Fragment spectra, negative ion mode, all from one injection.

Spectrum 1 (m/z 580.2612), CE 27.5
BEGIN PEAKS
  537.2553 <100> C24H41O13- (loss of HNCO)
  89.0245 <51> C3H5O3-
  59.0138 <42> C2H3O2-
  71.0138 <28> C3H3O2-
  149.0455 <22> C5H9O5-
  101.0246 <19> C4H5O3-
  99.0089 <16> C4H3O3-
  167.1075 <12> C10H15O2-
  73.0294 <11> C3H5O2-
  149.0974 <11> C10H13O-
END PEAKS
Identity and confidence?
Best ion formula, uncertain: C25H42NO14-. Estimated probability 0.58.

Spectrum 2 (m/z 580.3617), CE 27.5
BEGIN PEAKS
  281.2484 <100> C18H33O2-
  506.3250 <35> C25H49NO7P- (loss of C3H6O2)
  59.0138 <15> C2H3O2-
  80.9652 <11>
  78.9590 <9> O3P-
  96.9601 <5>
  94.9807 <2>
  152.9961 <2>
  282.2519 <2>
  225.0072 <2>
END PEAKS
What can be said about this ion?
Tentatively the lipid LPC 18:1 (C26H52NO7P, [M+CH3COO]-). Estimated probability 0.57.

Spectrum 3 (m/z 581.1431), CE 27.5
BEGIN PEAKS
  383.1137 <100> C21H19O7-
  286.0481 <33> C15H10O6-•
  285.0402 <26> C15H9O6-
  151.0038 <26>
  448.1007 <23> C21H20O11-•
  164.0116 <20>
  135.0456 <13> C8H7O2-
  199.0397 <12> C12H7O3-
  134.0374 <11> C8H6O2-•
  61.9883 <8>
END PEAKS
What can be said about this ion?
Likely formula C27H30O12 ([M+Cl]-, ion C27H30ClO12-). Estimated probability 0.81.

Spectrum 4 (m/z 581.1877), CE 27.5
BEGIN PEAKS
  191.0561 <100> C7H11O6-
  563.2132 <38>
  93.0345 <34> C6H5O-
  59.0138 <34> C2H3O2-
  101.0245 <28> C4H5O3-
  69.0346 <25> C4H5O-
  479.1563 <20> C23H27O11-
  71.0138 <20> C3H3O2-
  255.1023 <20> C16H15O3-
  371.1502 <19> C21H23O6-
END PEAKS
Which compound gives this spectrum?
Best ion formula, uncertain: C27H33O14-. Estimated probability 0.77.

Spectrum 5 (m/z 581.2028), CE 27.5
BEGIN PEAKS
  209.0818 <100> C11H13O4-
  191.0561 <80> C7H11O6-
  563.2128 <53>
  179.0351 <49> C9H7O4-
  194.0584 <38> C10H10O4-•
  93.0346 <35> C6H5O-
  135.0453 <31> C8H7O2-
  161.0246 <30> C9H5O3-
  151.0401 <28> C8H7O3-
  371.1125 <27>
END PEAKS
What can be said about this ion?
Best ion formula, uncertain: C31H33O11-. Estimated probability 0.63.

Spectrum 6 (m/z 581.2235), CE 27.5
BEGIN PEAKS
  59.0138 <100> C2H3O2-
  329.1393 <44> C19H21O5-
  341.1393 <26> C20H21O5-
  133.0143 <17> C4H5O5-
  314.1156 <11>
  326.1158 <9>
  311.0923 <8> C18H15O5-
  389.1609 <8> C21H25O7-
  269.0818 <8> C16H13O4-
  521.2582 <7>
END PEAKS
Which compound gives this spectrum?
Best ion formula, uncertain: C28H37O13-. Estimated probability 0.83.

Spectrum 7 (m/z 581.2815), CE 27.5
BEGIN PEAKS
  151.0037 <100>
  135.0453 <61> C8H7O2-
  287.0561 <57> C15H11O6-
  521.2605 <31> C24H41O12- (loss of C2H4O2)
  59.0138 <27> C2H3O2-
  89.0244 <20> C3H5O3-
  107.0139 <16>
  71.0138 <13> C3H3O2-
  191.0559 <11> C7H11O6-
  101.0245 <10> C4H5O3-
END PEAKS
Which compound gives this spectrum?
Best ion formula, uncertain: C26H45O14-. Estimated probability 0.84.

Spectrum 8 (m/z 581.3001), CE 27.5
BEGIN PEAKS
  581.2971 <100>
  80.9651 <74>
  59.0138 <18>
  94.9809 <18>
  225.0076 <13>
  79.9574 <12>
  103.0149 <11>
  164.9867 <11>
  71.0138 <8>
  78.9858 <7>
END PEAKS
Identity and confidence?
Low-mass fragments fit 71.0138 C3H3O2-, 59.0138 C2H3O2-.

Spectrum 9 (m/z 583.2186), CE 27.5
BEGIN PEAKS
  165.0556 <100> C9H9O3-
  150.0323 <92> C8H6O3-•
  195.0662 <63> C10H11O4-
  535.1974 <46> C30H31O9- (loss of CH4O2)
  369.1345 <27> C21H21O6-
  149.0245 <26> C8H5O3-
  357.1345 <25> C20H21O6-
  122.0375 <16> C7H6O2-•
  339.0870 <9>
  505.1883 <8> C29H29O8- (loss of C2H6O3)
END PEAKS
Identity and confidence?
Tentatively buddlenol B, COc1cc(C(O)C(CO)Oc2c(OC)cc(C3Oc4c(OC)cc(C=CCO)cc4C3CO)cc2OC)ccc1O or a related isomer (C31H36O11, [M-H]-). Estimated probability 0.51.
Ranked candidates for C31H36O11 [M-H]-: buddlenol B, COc1cc(C(O)C(CO)Oc2c(OC)cc(C3Oc4c(OC)cc(C=CCO)cc4C3CO)cc2OC)ccc1O, p=0.35; Ficusesquilignan A, COc1cc(C(O)C(CO)Oc2ccc(C3OCC4C(c5cc(OC)c(O)c(OC)c5)OCC34)cc2OC)ccc1O, p=0.03; something else, p=0.62

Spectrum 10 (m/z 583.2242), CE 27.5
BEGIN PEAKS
  59.0138 <100> C2H3O2-
  89.0245 <83> C3H5O3-
  179.0560 <54> C6H11O6-
  71.0138 <53> C3H3O2-
  119.0349 <28> C4H7O4-
  101.0244 <28> C4H5O3-
  113.0244 <22> C5H5O3-
  244.0276 <11>
  161.0449 <10> C6H9O5-
  85.0294 <9> C4H5O2-
END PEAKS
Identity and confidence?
Likely formula C23H38O14 ([M+HCOO]-, ion C24H39O16-). Estimated probability 0.89.

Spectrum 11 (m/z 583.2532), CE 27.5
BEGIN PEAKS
  583.2509 <100> C26H44ClO12- precursor
  59.0138 <49> C2H3O2-
  71.0139 <35> C3H3O2-
  89.0245 <32> C3H5O3-
  101.0245 <30> C4H5O3-
  547.2802 <29>
  61.9883 <28>
  161.0245 <26> C9H5O3-
  149.0458 <25> C5H9O5-
  82.9542 <18> ClO3-
END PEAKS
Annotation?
Best ion formula, uncertain: C26H44ClO12-. Estimated probability 0.90.

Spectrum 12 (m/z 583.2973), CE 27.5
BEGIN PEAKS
  523.2741 <100>
  61.9883 <60>
  59.0138 <55> C2H3O2-
  71.0138 <39> C3H3O2-
  101.0244 <36> C4H5O3-
  89.0244 <35> C3H5O3-
  161.0247 <23> C9H5O3-
  113.0247 <21> C5H5O3-
  391.2340 <16> C19H35O8-
  85.0296 <14> C4H5O2-
END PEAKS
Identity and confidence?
Best ion formula, uncertain: C26H47O14-. Estimated probability 0.63.

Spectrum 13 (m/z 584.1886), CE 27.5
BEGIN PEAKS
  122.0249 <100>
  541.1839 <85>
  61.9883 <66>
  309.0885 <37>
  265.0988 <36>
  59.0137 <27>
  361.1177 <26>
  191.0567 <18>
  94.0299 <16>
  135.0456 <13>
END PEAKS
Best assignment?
Ranked ion formulas (unconfirmed): C28H30N3O11- (100% of fragment height). Neutral losses: HNCO to 541.1839. Low-mass fragments fit 94.0299 C5H4NO-, 59.0137 C2H3O2-.

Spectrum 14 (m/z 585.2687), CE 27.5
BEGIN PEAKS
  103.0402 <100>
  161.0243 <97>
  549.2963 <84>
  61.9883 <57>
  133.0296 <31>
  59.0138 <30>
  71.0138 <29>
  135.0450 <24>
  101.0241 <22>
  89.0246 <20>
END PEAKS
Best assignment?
Low-mass fragments fit 103.0402 C4H7O3-, 101.0241 C4H5O3-, 89.0246 C3H5O3-, 71.0138 C3H3O2-, 59.0138 C2H3O2-. Commonly read as 89.0246 (lactate), though other structures fit.

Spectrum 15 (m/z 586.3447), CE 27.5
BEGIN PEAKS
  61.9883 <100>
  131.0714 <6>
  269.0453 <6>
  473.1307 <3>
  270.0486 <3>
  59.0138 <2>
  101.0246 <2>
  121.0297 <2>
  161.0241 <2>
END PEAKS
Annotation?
Ranked ion formulas (unconfirmed): C26H52NO13- (82% of fragment height). Under C26H52NO13-: fragments: 269.0453 C15H9O5-, 131.0714 C6H11O3-.
